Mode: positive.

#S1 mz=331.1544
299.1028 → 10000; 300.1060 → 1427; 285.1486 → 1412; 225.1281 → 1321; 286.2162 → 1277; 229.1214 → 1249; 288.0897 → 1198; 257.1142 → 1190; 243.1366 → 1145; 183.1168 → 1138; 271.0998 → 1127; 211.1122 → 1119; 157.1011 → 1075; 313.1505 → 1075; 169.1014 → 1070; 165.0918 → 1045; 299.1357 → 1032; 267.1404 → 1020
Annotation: The ion is C19H23O5+. A better scan would help confirm this. Retention 5.8 min.

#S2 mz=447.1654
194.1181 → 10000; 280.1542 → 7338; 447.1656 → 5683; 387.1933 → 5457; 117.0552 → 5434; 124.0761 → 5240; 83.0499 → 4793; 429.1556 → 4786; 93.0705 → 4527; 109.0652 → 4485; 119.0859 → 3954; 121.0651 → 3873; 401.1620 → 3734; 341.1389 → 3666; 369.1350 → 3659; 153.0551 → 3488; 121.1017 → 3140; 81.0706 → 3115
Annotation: Ion C23H27O9+, likely [M+H]+ of C23H26O9; structure open. Retention 5.8 min.
Annotated peaks: 81.0706 C6H9+; 83.0499 C5H7O+; 93.0705 C7H9+; 109.0652 C7H9O+; 117.0552 C5H9O3+; 119.0859 C9H11+; 121.0651 C8H9O+; 153.0551 C8H9O3+; 341.1389 C20H21O5+; 369.1350 C21H21O6+ (C2H6O3 lost); 401.1620 C22H25O7+ (CH2O2 lost); 429.1556 C23H25O8+ (H2O lost); 447.1656 precursor

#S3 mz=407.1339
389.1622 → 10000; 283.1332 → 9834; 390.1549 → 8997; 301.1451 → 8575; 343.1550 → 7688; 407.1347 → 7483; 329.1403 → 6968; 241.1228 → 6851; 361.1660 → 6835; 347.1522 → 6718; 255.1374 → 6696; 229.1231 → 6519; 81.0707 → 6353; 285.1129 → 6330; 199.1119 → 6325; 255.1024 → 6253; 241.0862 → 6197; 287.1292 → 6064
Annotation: Ion C20H23O9+, likely [M+H]+ of C20H22O9; structure open. Retention 5.7 min.
Annotated peaks: 81.0707 C6H9+; 199.1119 C14H15O+; 229.1231 C15H17O2+; 241.0862 C15H13O3+; 241.1228 C16H17O2+; 255.1024 C16H15O3+; 283.1332 C18H19O3+; 285.1129 C17H17O4+; 287.1292 C17H19O4+; 301.1451 C18H21O4+; 329.1403 C19H21O5+ (CH2O4 lost); 407.1347 precursor

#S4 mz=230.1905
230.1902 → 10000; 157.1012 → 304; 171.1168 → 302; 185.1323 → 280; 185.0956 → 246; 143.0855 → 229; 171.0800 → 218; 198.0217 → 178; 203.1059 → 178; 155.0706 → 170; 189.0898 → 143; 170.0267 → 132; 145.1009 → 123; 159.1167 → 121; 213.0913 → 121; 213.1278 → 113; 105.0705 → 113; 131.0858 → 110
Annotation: Best ion formula, uncertain: C16H24N+. Retention 5.7 min.

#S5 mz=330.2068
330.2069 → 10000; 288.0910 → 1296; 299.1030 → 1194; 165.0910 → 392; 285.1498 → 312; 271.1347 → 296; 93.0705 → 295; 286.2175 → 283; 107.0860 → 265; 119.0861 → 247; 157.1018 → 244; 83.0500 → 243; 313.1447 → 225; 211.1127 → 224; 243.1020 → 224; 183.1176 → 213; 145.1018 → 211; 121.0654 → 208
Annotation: Best ion formula, uncertain: C20H28NO3+. Retention 5.8 min.
Annotated peaks: 83.0500 C5H7O+; 93.0705 C7H9+; 107.0860 C8H11+; 119.0861 C9H11+; 121.0654 C8H9O+; 145.1018 C11H13+; 157.1018 C12H13+; 165.0910 C10H13O2+; 183.1176 C14H15+; 211.1127 C15H15O+; 243.1020 C15H15O3+ (C5H13N lost); 271.1347 C17H19O3+ (C3H9N lost); 285.1498 C18H21O3+ (C2H7N lost); 286.2175 C19H28NO+ (CO2 lost); 330.2069 precursor

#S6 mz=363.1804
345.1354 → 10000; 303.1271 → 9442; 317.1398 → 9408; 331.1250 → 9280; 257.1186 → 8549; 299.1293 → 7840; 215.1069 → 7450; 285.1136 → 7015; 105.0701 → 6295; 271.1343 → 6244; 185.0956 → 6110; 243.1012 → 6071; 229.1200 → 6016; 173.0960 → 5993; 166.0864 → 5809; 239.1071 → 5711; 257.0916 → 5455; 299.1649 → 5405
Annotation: Ion C20H27O6+, likely [M+H]+ of C20H26O6; structure open. Retention 5.7 min.
Annotated peaks: 105.0701 C8H9+; 173.0960 C12H13O+; 215.1069 C14H15O2+; 257.1186 C16H17O3+; 271.1343 C17H19O3+ (C3H8O3 lost); 285.1136 C17H17O4+ (C3H10O2 lost); 299.1293 C18H19O4+ (C2H8O2 lost); 299.1649 C19H23O3+ (CH2O2 + H2O lost); 317.1398 C18H21O5+ (C2H6O lost)

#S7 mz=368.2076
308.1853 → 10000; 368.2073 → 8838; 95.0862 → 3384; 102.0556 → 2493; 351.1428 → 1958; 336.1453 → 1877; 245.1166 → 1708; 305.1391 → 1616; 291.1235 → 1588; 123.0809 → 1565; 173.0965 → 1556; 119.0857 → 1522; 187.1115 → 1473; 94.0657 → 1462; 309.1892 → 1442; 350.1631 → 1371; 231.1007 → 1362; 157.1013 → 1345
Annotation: Ion C19H30NO6+, likely [M+H]+ of C19H29NO6; structure open. A better scan would help confirm this. Retention 5.8 min.
Annotated peaks: 94.0657 C6H8N+; 95.0862 C7H11+; 102.0556 C4H8NO2+; 119.0857 C9H11+; 157.1013 C12H13+; 173.0965 C12H13O+; 187.1115 C13H15O+; 291.1235 C16H19O5+ (C3H11NO lost); 305.1391 C17H21O5+ (C2H9NO lost); 368.2073 precursor

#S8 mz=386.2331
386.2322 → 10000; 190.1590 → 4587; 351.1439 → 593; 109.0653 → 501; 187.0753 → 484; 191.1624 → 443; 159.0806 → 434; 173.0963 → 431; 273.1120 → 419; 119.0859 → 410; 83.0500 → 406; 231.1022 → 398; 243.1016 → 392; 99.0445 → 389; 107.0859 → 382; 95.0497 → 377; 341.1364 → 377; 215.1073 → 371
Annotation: Tentative formulas, best first: C23H32NO4+, score 0.74. Under C23H32NO4+: fragment formulas: 243.1016 C15H15O3+, 231.1022 C14H15O3+, 215.1073 C14H15O2+, 190.1590 C13H20N+, 187.0753 C12H11O2+, 173.0963 C12H13O+, 159.0806 C11H11O+, 119.0859 C9H11+, 109.0653 C7H9O+, 107.0859 C8H11+, 99.0445 C5H7O2+, 95.0497 C6H7O+, 83.0500 C5H7O+. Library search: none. Retention 5.7 min.

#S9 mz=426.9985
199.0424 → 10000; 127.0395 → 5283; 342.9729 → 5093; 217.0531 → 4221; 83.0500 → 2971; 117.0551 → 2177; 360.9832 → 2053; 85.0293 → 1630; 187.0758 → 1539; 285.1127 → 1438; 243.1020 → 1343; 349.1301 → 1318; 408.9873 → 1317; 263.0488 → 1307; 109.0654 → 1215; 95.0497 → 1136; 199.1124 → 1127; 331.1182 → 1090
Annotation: Small ions: 127.0395 C6H7O3+, 117.0551 C5H9O3+, 109.0654 C7H9O+, 95.0497 C6H7O+, 83.0500 C5H7O+. No confident formula. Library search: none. Retention 5.7 min.

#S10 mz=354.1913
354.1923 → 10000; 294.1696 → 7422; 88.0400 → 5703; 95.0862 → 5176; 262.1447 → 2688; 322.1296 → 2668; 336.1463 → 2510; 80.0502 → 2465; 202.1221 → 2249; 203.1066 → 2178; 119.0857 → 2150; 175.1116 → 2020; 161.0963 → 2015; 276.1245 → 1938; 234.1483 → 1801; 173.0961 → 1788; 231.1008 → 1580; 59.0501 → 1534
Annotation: Ion C18H28NO6+, likely [M+H]+ of C18H27NO6; structure open. Retention 5.6 min.
Annotated peaks: 59.0501 C3H7O+; 80.0502 C5H6N+; 88.0400 C3H6NO2+; 95.0862 C7H11+; 119.0857 C9H11+; 161.0963 C11H13O+; 173.0961 C12H13O+; 175.1116 C12H15O+; 203.1066 C13H15O2+; 262.1447 C15H20NO3+ (C3H8O3 lost); 276.1245 C15H18NO4+ (C3H10O2 lost); 354.1923 precursor

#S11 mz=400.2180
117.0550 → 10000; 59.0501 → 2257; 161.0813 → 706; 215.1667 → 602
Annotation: Tentatively COC(=O)COCCOCCOCCOCCOCCOCC(=O)OC (C16H30O10, [M+NH4]+). Retention 5.6 min.
Ranked candidates for C16H30O10 [M+NH4]+: COC(=O)COCCOCCOCCOCCOCCOCC(=O)OC: 0.57; not listed: 0.43
Annotated peaks: 59.0501 C3H7O+; 117.0550 C5H9O3+; 161.0813 C7H13O4+

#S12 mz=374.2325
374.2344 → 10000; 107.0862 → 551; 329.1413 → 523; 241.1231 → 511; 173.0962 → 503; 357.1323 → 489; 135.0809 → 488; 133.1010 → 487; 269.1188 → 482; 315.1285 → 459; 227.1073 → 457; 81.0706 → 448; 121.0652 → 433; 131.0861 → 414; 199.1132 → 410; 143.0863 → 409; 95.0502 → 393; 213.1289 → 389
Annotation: Ion C22H32NO4+, likely [M+NH4]+ of C22H28O4; structure open. Retention 5.8 min.
Annotated peaks: 81.0706 C6H9+; 95.0502 C6H7O+; 107.0862 C8H11+; 121.0652 C8H9O+; 131.0861 C10H11+; 135.0809 C9H11O+; 143.0863 C11H11+; 173.0962 C12H13O+; 199.1132 C14H15O+; 213.1289 C15H17O+; 227.1073 C15H15O2+; 241.1231 C16H17O2+; 374.2344 precursor

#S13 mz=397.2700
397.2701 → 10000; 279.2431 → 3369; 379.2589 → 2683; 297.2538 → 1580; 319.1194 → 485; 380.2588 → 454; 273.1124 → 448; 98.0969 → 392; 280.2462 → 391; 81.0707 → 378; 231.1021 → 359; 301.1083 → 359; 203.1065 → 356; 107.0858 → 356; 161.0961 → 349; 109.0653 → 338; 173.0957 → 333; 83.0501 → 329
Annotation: Best ion formula, uncertain: C21H37N2O5+. Retention 5.9 min.
Annotated peaks: 81.0707 C6H9+; 83.0501 C5H7O+; 98.0969 C6H12N+; 107.0858 C8H11+; 109.0653 C7H9O+; 161.0961 C11H13O+; 173.0957 C12H13O+; 203.1065 C13H15O2+; 279.2431 C17H31N2O+; 297.2538 C17H33N2O2+; 397.2701 precursor

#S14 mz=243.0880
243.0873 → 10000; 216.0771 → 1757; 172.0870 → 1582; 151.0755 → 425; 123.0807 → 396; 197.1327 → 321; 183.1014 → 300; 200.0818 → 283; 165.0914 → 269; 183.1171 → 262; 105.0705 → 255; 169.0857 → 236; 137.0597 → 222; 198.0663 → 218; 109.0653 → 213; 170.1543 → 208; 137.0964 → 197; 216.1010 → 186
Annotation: Tentatively lumichrome, Cc1cc2nc3[nH]c(=O)[nH]c(=O)c3nc2cc1C (C12H10N4O2, [M+H]+). Likely class: Pteridines and derivatives. Retention 5.8 min.
Ranked candidates for C12H10N4O2 [M+H]+: lumichrome, Cc1cc2nc3[nH]c(=O)[nH]c(=O)c3nc2cc1C: 0.62; 7,9-dimethyl-1H-benzo[g]pteridine-2,4-dione, Cc1cc(C)c2nc3[nH]c(=O)[nH]c(=O)c3nc2c1: 0.05; not listed: 0.33
Annotated peaks: 105.0705 C8H9+; 137.0597 C8H9O2+; 172.0870 C10H10N3+ (C2HNO2 lost); 198.0663 C11H8N3O+ (CH3NO lost); 200.0818 C11H10N3O+ (HNCO lost); 216.0771 C11H10N3O2+ (HCN lost); 243.0873 precursor

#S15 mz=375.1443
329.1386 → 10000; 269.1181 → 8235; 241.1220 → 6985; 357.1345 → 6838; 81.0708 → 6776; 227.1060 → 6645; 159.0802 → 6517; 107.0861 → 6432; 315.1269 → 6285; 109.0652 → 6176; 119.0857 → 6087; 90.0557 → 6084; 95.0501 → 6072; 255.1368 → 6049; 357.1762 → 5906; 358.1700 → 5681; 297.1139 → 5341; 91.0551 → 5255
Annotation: Ion C20H23O7+, likely [M+H]+ of C20H22O7; structure open. Retention 5.7 min.
Annotated peaks: 81.0708 C6H9+; 91.0551 C7H7+; 95.0501 C6H7O+; 107.0861 C8H11+; 109.0652 C7H9O+; 119.0857 C9H11+; 159.0802 C11H11O+; 269.1181 C17H17O3+; 297.1139 C18H17O4+ (C2H6O3 lost); 329.1386 C19H21O5+ (CH2O2 lost); 357.1345 C20H21O6+ (H2O lost)

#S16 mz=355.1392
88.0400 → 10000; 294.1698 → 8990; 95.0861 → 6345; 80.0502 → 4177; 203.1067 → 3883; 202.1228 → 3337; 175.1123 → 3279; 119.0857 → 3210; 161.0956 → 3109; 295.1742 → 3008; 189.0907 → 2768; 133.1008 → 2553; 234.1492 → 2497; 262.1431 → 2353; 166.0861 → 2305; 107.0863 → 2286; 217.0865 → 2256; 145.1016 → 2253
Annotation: Ion C17H23O8+, likely [M+H]+ of C17H22O8; structure open. Retention 5.9 min.
Annotated peaks: 95.0861 C7H11+; 107.0863 C8H11+; 119.0857 C9H11+; 145.1016 C11H13+; 161.0956 C11H13O+; 175.1123 C12H15O+; 189.0907 C12H13O2+; 203.1067 C13H15O2+; 217.0865 C13H13O3+

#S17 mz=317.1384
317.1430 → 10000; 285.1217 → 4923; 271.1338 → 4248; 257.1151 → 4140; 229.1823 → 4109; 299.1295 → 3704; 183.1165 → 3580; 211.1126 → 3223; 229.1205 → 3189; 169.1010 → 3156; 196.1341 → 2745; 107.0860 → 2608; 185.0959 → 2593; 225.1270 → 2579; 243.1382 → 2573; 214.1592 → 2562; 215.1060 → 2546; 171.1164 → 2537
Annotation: Ion C18H21O5+, likely [M+H]+ of C18H20O5; structure open. Retention 5.9 min.
Annotated peaks: 107.0860 C8H11+; 169.1010 C13H13+; 171.1164 C13H15+; 183.1165 C14H15+; 185.0959 C13H13O+; 211.1126 C15H15O+; 243.1382 C16H19O2+ (C2H2O3 lost); 271.1338 C17H19O3+ (CH2O2 lost); 299.1295 C18H19O4+ (H2O lost); 317.1430 precursor

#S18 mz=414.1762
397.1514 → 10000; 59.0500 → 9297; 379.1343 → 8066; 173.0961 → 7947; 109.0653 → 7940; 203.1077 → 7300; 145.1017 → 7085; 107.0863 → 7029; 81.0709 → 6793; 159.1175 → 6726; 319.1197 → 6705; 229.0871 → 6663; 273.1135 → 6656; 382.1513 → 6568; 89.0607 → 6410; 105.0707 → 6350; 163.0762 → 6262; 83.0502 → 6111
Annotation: Best ion formula, uncertain: C19H28NO9+. Retention 5.8 min.
Annotated peaks: 59.0500 C3H7O+; 81.0709 C6H9+; 83.0502 C5H7O+; 89.0607 C4H9O2+; 105.0707 C8H9+; 107.0863 C8H11+; 109.0653 C7H9O+; 145.1017 C11H13+; 159.1175 C12H15+; 163.0762 C10H11O2+; 173.0961 C12H13O+; 203.1077 C13H15O2+; 273.1135 C16H17O4+; 319.1197 C17H19O6+ (C2H9NO3 lost); 382.1513 C18H24NO8+ (CH4O lost); 397.1514 C19H25O9+ (NH3 lost)

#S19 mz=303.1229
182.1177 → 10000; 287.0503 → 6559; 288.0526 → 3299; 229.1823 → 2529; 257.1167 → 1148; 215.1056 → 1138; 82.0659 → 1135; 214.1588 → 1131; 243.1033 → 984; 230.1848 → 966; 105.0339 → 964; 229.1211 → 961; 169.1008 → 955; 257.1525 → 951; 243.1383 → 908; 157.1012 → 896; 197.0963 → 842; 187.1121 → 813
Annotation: Best ion formula, uncertain: C17H19O5+. May be an in-source fragment. Retention 5.5 min.

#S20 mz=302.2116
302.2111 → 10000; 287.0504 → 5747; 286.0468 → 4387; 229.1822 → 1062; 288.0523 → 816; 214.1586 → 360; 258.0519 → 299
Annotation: The ion is C19H28NO2+. A better scan would help confirm this. Retention 5.5 min.

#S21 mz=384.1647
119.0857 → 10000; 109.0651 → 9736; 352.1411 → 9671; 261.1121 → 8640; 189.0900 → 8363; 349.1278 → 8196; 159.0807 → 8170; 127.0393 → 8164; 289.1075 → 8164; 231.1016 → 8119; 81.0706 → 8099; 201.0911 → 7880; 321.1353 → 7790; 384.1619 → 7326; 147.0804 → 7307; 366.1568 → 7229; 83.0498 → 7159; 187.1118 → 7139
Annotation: Best ion formula, uncertain: C18H26NO8+. A better scan would help confirm this. Retention 5.7 min.
Annotated peaks: 81.0706 C6H9+; 83.0498 C5H7O+; 109.0651 C7H9O+; 119.0857 C9H11+; 127.0393 C6H7O3+; 147.0804 C10H11O+; 159.0807 C11H11O+; 187.1118 C13H15O+; 201.0911 C13H13O2+; 231.1016 C14H15O3+; 261.1121 C15H17O4+; 289.1075 C16H17O5+ (C2H9NO3 lost); 321.1353 C17H21O6+ (CH5NO2 lost); 352.1411 C17H22NO7+ (CH4O lost); 366.1568 C18H24NO7+ (H2O lost)

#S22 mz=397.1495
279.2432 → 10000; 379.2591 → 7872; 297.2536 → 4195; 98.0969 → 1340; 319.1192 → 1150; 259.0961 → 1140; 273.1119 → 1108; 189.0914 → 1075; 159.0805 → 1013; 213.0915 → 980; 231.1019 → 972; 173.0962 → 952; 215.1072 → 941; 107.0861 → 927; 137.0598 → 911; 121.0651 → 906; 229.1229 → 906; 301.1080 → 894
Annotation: Ion C19H25O9+, likely [M+H]+ of C19H24O9; structure open. Retention 5.9 min.

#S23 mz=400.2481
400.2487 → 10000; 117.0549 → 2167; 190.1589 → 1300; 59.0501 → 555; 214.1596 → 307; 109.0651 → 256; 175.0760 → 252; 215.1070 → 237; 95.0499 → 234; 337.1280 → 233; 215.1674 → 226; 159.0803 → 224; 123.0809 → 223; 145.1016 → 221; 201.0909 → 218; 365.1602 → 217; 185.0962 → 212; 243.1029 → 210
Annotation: Best ion formula, uncertain: C24H34NO4+. Retention 5.7 min.
Annotated peaks: 59.0501 C3H7O+; 95.0499 C6H7O+; 109.0651 C7H9O+; 117.0549 C5H9O3+; 145.1016 C11H13+; 159.0803 C11H11O+; 175.0760 C11H11O2+; 185.0962 C13H13O+; 190.1589 C13H20N+; 201.0909 C13H13O2+; 214.1596 C15H20N+; 215.1070 C14H15O2+; 215.1674 C15H21N+•; 243.1029 C15H15O3+; 400.2487 precursor

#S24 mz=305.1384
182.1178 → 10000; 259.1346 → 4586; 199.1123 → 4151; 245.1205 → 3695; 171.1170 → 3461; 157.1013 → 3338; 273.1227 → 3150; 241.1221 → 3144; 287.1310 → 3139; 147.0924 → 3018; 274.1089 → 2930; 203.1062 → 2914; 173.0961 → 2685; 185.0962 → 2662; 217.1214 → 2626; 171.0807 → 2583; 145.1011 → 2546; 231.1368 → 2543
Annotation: Ion C17H21O5+, likely [M+H]+ of C17H20O5; structure open. Retention 5.7 min.
Annotated peaks: 145.1011 C11H13+; 157.1013 C12H13+; 171.0807 C12H11O+; 171.1170 C13H15+; 173.0961 C12H13O+; 185.0962 C13H13O+; 199.1123 C14H15O+; 241.1221 C16H17O2+ (CH2O2 + H2O lost); 259.1346 C16H19O3+ (CH2O2 lost)

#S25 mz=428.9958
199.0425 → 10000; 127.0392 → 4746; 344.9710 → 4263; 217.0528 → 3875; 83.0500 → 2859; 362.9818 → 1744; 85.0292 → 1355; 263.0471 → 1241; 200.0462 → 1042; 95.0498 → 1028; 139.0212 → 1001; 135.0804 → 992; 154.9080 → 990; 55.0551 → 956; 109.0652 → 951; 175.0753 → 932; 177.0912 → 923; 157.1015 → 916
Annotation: Small ions: 157.1015 C12H13+, 127.0392 C6H7O3+, 109.0652 C7H9O+, 95.0498 C6H7O+, 85.0292 C4H5O2+, 83.0500 C5H7O+. No confident formula. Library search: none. Retention 5.7 min.

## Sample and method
Source given for the study: environmental samples
Study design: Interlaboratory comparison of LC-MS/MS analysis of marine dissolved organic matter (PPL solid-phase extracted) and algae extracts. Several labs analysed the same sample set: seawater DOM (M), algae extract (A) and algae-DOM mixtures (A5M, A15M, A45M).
Sample metadata: material: marine dissolved organic matter, PPL extract; method: laboratory 12; extract: PPL solid-phase extraction
Dataset: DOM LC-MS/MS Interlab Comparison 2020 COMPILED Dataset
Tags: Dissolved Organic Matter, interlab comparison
